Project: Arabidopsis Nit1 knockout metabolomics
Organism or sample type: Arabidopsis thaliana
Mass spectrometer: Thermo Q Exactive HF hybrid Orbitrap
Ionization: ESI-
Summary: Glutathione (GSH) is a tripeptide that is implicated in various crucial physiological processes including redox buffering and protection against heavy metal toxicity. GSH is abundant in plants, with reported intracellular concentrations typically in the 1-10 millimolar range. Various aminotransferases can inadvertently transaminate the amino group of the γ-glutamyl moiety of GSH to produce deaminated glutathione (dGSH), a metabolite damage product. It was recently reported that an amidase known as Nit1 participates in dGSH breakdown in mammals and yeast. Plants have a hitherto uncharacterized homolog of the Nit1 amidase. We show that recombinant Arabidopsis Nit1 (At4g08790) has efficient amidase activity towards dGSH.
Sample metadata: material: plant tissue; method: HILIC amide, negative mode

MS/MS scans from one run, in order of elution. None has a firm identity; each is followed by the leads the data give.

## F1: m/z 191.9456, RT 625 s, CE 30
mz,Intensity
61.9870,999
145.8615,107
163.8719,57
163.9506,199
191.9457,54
Reads as inorganic or metal-containing ion.

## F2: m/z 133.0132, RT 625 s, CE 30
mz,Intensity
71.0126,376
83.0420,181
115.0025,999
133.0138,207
Composition C4H5O5-; not identified further. A better scan would help confirm this.

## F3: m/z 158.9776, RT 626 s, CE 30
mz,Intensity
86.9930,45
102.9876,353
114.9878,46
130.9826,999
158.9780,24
Likely magnesium adduct ion: MgC3H3O6-.

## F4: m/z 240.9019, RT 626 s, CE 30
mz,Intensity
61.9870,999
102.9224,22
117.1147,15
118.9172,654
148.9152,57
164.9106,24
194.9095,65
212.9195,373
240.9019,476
Reads as inorganic or metal-containing ion.

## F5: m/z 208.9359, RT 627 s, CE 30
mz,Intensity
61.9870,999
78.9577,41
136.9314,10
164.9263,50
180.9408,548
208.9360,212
Reads as inorganic or metal-containing ion.

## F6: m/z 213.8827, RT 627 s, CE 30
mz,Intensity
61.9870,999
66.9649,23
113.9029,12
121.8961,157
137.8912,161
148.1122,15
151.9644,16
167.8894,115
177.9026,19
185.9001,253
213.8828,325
Reads as inorganic or metal-containing ion.

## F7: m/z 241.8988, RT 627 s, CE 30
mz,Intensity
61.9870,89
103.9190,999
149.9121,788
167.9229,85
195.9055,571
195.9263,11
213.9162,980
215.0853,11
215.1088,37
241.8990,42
Reads as inorganic or metal-containing ion.

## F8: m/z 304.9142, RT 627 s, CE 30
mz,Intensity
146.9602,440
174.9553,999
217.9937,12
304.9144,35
Reads as inorganic or metal-containing ion. A better scan would help confirm this.

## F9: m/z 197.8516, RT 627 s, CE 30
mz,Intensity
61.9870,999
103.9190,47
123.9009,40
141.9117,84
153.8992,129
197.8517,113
Reads as inorganic or metal-containing ion.

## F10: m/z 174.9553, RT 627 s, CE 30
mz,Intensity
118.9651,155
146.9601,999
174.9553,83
Likely calcium adduct ion: CaC3H3O6-.

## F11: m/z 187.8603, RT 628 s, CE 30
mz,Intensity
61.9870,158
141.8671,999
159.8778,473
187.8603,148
Reads as inorganic or metal-containing ion.

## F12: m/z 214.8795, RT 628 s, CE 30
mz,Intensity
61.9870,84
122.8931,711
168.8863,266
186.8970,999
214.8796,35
Reads as inorganic or metal-containing ion.

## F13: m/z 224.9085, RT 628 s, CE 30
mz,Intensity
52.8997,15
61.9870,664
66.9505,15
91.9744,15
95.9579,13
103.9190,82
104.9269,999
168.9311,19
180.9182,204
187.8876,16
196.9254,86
Reads as inorganic or metal-containing ion.

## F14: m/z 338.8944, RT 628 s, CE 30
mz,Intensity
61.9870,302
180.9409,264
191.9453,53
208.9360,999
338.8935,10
Reads as inorganic or metal-containing ion.

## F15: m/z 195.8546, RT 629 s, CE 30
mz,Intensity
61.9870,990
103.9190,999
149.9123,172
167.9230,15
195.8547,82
Reads as inorganic or metal-containing ion.

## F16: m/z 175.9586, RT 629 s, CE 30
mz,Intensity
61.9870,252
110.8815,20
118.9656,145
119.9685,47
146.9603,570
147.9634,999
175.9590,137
Reads as inorganic or metal-containing ion.
